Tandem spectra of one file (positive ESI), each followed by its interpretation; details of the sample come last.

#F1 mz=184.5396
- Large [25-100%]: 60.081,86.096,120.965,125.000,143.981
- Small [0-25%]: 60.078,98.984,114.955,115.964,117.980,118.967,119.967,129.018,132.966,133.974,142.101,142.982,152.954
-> No confident match or formula. It comes off at 13.8 min.

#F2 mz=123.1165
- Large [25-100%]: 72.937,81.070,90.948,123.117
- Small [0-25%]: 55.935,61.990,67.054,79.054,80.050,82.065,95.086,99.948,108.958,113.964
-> Composition C9H15+; not identified further. A better scan would help confirm this. Confidence 0.98. It comes off at 14.1 min.
Assigned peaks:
67.054 = C5H7+
79.054 = C6H7+
81.070 = C6H9+
95.086 = C7H11+
123.117 = C9H15+ (precursor)

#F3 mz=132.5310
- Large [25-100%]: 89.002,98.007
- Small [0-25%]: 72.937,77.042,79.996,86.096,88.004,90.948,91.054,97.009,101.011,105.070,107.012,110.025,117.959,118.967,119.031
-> No annotation. It comes off at 13.7 min.

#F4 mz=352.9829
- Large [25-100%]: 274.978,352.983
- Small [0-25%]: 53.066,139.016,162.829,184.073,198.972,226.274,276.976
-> Likely inorganic or metal-containing ion. Confidence 0.80. It comes off at 14.0 min.

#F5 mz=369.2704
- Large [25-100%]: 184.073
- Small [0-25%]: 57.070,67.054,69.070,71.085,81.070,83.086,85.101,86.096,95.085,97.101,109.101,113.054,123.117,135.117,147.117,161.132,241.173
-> Low-mass fragments fit 161.132 C12H17+, 147.117 C11H15+, 109.101 C8H13+, 95.085 C7H11+, 85.101 C6H13+, 83.086 C6H11+, 81.070 C6H9+, 71.085 C5H11+, 57.070 C4H9+. It comes off at 14.0 min.

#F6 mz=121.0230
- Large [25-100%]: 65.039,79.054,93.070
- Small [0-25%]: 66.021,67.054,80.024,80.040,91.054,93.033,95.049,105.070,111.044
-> No confident match or formula. It comes off at 13.6 min.

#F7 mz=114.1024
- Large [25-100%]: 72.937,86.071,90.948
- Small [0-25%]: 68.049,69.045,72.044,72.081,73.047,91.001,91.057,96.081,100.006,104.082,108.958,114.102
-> Best ion formula, uncertain: C5H12N3+. It comes off at 14.2 min.

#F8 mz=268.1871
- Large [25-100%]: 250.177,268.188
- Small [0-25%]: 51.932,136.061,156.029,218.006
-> Precursor loses H2O to 250.177. Low-mass fragments fit 136.061 C5H6N5+. It comes off at 13.7 min.

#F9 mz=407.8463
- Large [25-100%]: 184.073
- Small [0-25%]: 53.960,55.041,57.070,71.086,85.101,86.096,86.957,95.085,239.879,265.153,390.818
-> Low-mass fragments fit 95.085 C7H11+, 86.096 C5H12N+, 85.101 C6H13+, 71.086 C5H11+, 57.070 C4H9+. It comes off at 13.8 min.

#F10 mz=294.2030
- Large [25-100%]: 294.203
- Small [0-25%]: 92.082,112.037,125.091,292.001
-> Best ion formula, uncertain: C15H29NNaO3+. It comes off at 14.5 min.

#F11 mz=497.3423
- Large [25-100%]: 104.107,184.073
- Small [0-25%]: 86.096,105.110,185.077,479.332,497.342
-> Composition C24H51NO7P+; not identified further. The selected precursor is its M+1 isotope peak. Confidence 0.98. It comes off at 13.8 min.

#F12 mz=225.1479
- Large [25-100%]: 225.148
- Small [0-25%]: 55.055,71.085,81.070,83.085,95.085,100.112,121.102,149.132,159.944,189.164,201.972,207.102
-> Best ion formula, uncertain: C13H21O3+. This ion alone may not settle the call. It comes off at 13.8 min.

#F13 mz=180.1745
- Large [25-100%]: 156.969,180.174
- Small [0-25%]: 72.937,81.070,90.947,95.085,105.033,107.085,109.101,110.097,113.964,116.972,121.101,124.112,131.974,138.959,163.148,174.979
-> Likely formula C12H21N ([M+H]+, ion C12H22N+). It comes off at 13.9 min.

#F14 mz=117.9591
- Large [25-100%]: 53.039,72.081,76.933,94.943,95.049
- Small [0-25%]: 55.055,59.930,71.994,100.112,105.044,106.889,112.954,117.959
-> Likely inorganic or metal-containing ion. Confidence 0.80. It comes off at 13.9 min.

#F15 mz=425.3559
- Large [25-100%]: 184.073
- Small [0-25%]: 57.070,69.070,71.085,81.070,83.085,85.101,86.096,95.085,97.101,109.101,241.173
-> Low-mass fragments fit 109.101 C8H13+, 95.085 C7H11+, 85.101 C6H13+, 81.070 C6H9+, 71.085 C5H11+, 57.070 C4H9+. It comes off at 13.6 min.

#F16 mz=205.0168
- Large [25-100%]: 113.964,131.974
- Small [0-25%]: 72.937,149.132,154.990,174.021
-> Reads as iron adduct ion (FeC7H9N4+). Confidence 0.71. It comes off at 14.3 min.

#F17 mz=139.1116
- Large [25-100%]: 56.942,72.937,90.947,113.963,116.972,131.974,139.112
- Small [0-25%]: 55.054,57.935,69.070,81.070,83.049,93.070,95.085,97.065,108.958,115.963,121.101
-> Best ion formula, uncertain: C9H15O+. Much of the strong signal is not assigned to this ion. It comes off at 13.7 min.

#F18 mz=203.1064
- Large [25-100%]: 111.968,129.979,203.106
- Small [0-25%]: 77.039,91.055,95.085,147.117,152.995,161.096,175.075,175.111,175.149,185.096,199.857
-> Composition C13H15O2+; not identified further. It comes off at 13.9 min.

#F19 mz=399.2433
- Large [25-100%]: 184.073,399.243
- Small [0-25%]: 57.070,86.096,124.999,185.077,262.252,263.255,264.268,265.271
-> Low-mass fragments fit 86.096 C5H12N+, 57.070 C4H9+. It comes off at 14.1 min.

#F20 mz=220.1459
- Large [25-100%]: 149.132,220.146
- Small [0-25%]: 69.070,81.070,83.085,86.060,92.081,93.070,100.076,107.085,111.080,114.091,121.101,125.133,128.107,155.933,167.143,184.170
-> Best ion formula, uncertain: C11H23ClNO+. Confidence 0.78. It comes off at 14.0 min.
Assigned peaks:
69.070 = C5H9+
81.070 = C6H9+
83.085 = C6H11+
86.060 = C4H8NO+
93.070 = C7H9+
100.076 = C5H10NO+
107.085 = C8H11+
111.080 = C7H11O+
114.091 = C6H12NO+
125.133 = C9H17+
128.107 = C7H14NO+
184.170 = C11H22NO+
220.146 = C11H23ClNO+ (precursor)

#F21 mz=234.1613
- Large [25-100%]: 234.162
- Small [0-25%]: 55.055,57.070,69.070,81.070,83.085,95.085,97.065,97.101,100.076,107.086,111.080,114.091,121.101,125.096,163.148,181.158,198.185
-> Best ion formula, uncertain: C12H25ClNO+. Confidence 0.79. It comes off at 14.2 min.
Assigned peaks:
55.055 = C4H7+
57.070 = C4H9+
69.070 = C5H9+
81.070 = C6H9+
83.085 = C6H11+
95.085 = C7H11+
97.065 = C6H9O+
97.101 = C7H13+
100.076 = C5H10NO+
107.086 = C8H11+
111.080 = C7H11O+
114.091 = C6H12NO+
121.101 = C9H13+
125.096 = C8H13O+
198.185 = C12H24NO+
234.162 = C12H25ClNO+ (precursor)

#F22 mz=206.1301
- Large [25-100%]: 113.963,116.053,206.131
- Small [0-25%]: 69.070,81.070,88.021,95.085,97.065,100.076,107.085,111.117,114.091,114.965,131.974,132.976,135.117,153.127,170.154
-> Precursor loses HCl to 170.154. Low-mass fragments fit 170.154 C10H20NO+, 153.127 C10H17O+, 135.117 C10H15+, 114.091 C6H12NO+, 111.117 C8H15+, 107.085 C8H11+, 100.076 C5H10NO+, 97.065 C6H9O+, 95.085 C7H11+, 81.070 C6H9+, 69.070 C5H9+. It comes off at 13.7 min.

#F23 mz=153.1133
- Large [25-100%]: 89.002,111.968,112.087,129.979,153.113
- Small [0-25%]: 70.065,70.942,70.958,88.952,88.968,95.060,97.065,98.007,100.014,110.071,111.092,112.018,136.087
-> Composition C7H13N4+; not identified further. Much of the strong signal is not assigned to this ion. It comes off at 14.1 min.

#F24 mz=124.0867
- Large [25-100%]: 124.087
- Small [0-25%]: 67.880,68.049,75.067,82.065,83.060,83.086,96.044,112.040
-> Composition C6H10N3+; not identified further. It comes off at 13.7 min.

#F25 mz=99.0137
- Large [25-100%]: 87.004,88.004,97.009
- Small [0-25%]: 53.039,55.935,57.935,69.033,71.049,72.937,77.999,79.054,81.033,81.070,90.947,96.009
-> Low-mass fragments fit 53.039 C4H5+. It comes off at 13.7 min.

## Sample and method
Organism or sample type: Homo sapiens
Preparation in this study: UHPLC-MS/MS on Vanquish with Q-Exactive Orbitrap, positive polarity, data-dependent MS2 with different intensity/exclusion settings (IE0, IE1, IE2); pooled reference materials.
Run details: material: saliva; method: LC-MS/MS positive, data-dependent MS2 setting IE2
Data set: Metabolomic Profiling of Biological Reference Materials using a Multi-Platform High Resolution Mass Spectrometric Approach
Tags: Metabolomics, Biofluid
Accession: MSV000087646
